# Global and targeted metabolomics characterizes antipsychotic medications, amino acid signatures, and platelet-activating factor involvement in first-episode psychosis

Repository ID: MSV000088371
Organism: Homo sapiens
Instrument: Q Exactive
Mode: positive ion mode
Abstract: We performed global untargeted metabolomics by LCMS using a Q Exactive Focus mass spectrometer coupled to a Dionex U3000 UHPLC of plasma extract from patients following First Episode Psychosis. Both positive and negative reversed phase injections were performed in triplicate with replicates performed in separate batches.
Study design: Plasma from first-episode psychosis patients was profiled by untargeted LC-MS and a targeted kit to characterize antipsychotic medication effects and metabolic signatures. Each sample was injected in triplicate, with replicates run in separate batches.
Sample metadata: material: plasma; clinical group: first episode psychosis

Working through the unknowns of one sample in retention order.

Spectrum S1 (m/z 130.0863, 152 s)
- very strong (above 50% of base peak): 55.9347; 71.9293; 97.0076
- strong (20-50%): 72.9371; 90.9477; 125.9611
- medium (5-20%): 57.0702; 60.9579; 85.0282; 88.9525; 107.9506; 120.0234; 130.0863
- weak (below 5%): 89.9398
Best ion formula, uncertain: C6H12NO2+. Much of the strong signal is not assigned to this ion.

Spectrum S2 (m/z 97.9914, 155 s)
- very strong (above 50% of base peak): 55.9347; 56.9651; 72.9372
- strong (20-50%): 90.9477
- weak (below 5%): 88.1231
Reads as inorganic or metal-containing ion.

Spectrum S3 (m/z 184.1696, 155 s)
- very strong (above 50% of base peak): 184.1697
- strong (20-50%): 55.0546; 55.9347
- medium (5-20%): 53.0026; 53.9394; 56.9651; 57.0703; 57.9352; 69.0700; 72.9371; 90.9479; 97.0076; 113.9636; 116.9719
The ion is C11H22NO+.

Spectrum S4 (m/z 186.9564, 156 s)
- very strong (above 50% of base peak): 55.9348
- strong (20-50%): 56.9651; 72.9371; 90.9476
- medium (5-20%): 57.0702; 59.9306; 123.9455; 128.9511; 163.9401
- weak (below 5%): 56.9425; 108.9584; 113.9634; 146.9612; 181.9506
Reads as inorganic or metal-containing ion.

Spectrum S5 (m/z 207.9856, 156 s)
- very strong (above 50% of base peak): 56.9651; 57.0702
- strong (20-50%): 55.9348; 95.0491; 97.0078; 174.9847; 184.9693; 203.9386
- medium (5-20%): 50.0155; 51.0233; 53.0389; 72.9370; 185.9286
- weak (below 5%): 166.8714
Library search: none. Formula: undetermined.

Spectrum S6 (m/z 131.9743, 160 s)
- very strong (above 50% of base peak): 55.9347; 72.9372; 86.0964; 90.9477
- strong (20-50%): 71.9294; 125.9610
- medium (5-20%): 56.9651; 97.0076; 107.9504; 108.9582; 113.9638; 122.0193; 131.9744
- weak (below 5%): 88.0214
Reads as inorganic or metal-containing ion.

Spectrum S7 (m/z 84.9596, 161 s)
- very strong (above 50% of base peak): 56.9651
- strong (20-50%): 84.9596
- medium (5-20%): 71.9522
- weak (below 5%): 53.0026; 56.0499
Reads as inorganic or metal-containing ion.

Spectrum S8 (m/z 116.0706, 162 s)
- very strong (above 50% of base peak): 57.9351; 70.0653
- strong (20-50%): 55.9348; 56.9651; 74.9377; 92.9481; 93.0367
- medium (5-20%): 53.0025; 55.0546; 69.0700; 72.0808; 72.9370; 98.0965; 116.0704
Likely formula C5H9NO2 ([M+H]+, ion C5H10NO2+).

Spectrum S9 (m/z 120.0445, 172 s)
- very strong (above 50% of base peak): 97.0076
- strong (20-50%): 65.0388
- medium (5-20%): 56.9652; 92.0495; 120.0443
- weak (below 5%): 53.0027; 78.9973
The ion is C7H6NO+. Much of the strong signal is not assigned to this ion.

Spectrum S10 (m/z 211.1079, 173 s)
- very strong (above 50% of base peak): 50.0155 [C4H2+•]; 51.0234 [C4H3+]; 53.0389 [C4H5+]; 70.0652 [C4H8N+]; 95.0492 [C6H7O+]; 141.0004
- strong (20-50%): 211.1072 [C10H15N2O3+ (precursor)]
- medium (5-20%): 56.9650; 57.0702 [C4H9+]; 68.0497 [C4H6N+]; 86.0601 [C4H8NO+]; 98.0601 [C5H8NO+]; 105.0447 [C6H5N2+]; 114.0552 [C5H8NO2+]
Best ion formula, uncertain: C10H15N2O3+.

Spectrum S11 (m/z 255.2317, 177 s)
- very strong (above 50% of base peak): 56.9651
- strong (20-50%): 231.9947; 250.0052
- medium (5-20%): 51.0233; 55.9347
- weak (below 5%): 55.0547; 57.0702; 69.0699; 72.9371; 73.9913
Best ion formula, uncertain: C16H31O2+. This spectrum alone may not be enough to confirm it. Much of the strong signal is not assigned to this ion.

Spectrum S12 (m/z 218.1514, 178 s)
- very strong (above 50% of base peak): 50.0155 [C4H2+•]; 51.0233 [C4H3+]; 53.0389 [C4H5+]; 95.0492 [C6H7O+]; 218.1514 [C12H21NNaO+ (precursor)]
- strong (20-50%): 52.0267; 56.9651; 96.0525; 141.0004; 143.9997
- medium (5-20%): 51.0188; 160.0228; 161.0258; 194.9433
Likely formula C12H21NO ([M+Na]+, ion C12H21NNaO+). Another ion of the same compound would help confirm this.

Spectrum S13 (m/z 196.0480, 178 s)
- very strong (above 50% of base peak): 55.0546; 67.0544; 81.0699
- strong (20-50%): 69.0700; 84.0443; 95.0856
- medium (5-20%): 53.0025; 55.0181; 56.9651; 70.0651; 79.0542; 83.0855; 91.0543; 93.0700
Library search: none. Formula: undetermined. Low-mass fragments fit 91.0543 C7H7+, 84.0443 C4H6NO+, 55.0181 C3H3O+. Often a marker: 84.0443 (glutamate or glutamine fragment); isomers are possible.

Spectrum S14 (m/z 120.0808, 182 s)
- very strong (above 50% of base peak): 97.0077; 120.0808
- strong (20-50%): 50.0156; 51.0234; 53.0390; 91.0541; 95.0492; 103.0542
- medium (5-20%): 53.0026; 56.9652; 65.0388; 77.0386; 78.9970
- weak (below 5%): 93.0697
The ion is C8H10N+. Possibly formed in the source.

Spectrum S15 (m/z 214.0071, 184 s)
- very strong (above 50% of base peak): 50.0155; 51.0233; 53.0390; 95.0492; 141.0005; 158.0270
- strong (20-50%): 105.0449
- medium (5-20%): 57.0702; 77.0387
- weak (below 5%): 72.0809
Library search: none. Formula: undetermined.

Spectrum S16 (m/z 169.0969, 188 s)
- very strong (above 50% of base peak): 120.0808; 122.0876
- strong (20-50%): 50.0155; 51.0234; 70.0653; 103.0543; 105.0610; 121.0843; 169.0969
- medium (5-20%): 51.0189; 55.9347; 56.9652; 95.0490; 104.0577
Best ion formula, uncertain: C8H13N2O2+.

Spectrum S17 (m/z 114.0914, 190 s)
- very strong (above 50% of base peak): 114.0914 [C6H12NO+ (precursor)]
- medium (5-20%): 53.0026 [C3HO+]; 55.0546 [C4H7+]; 55.9347; 69.0700 [C5H9+]; 72.9371; 79.0543 [C6H7+]; 90.9476
- weak (below 5%): 53.0388 [C4H5+]; 55.0181 [C3H3O+]; 55.9648; 96.0807 [C6H10N+]; 97.0647 [C6H9O+]; 108.9578
The ion is C6H12NO+.

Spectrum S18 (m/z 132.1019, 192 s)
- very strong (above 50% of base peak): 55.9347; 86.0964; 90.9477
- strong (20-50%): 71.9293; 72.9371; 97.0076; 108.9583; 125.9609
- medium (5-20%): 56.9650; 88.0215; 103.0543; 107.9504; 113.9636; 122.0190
The ion is C6H14NO2+. Much of the strong signal is not assigned to this ion.

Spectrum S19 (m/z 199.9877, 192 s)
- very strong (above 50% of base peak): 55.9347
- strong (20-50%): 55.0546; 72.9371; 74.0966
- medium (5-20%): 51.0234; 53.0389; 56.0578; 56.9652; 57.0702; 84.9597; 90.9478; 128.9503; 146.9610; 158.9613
Likely iron adduct ion: FeC5H8N2O3+.

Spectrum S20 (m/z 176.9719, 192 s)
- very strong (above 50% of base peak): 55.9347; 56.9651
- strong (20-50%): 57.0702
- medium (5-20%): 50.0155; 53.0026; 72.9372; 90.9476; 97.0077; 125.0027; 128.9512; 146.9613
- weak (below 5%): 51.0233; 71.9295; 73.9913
Reads as inorganic or metal-containing ion.

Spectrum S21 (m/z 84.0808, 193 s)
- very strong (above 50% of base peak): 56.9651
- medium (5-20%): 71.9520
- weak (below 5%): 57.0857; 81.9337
Best ion formula, uncertain: C5H10N+. Much of the strong signal is not assigned to this ion.

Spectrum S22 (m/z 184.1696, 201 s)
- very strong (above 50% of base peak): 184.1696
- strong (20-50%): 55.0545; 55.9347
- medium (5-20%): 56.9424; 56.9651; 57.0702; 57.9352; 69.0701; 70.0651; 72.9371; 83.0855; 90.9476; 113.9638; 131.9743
Likely formula C11H21NO ([M+H]+, ion C11H22NO+).

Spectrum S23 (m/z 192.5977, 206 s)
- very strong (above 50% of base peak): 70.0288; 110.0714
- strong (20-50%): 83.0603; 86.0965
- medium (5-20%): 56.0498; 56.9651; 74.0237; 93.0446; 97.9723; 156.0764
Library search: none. Formula: undetermined.

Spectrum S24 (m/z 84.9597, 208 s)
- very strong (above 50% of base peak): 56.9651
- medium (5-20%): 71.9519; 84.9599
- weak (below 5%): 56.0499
Reads as inorganic or metal-containing ion.

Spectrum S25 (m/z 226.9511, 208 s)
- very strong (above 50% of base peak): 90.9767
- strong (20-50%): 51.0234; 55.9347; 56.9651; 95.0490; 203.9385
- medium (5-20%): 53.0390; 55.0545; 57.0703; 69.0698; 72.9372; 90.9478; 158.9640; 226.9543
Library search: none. Formula: undetermined.

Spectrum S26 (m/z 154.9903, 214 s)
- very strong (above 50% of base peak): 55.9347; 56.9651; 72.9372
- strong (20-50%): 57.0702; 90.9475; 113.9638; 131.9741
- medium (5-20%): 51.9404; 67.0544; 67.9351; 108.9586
Reads as inorganic or metal-containing ion.

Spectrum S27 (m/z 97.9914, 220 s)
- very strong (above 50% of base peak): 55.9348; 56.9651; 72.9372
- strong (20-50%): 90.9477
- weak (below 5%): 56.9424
Reads as inorganic or metal-containing ion.

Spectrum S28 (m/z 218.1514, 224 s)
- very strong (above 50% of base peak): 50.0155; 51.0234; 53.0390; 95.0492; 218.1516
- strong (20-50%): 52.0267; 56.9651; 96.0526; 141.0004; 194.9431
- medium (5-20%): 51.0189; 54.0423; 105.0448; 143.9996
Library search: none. Formula: undetermined. Low-mass fragments fit 95.0492 C6H7O+, 53.0390 C4H5+, 51.0234 C4H3+.

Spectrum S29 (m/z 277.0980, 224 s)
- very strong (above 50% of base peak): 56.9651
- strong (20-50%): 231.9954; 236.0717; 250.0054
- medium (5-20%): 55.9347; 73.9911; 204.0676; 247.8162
Likely calcium adduct ion: CaC14H18N2Na+.
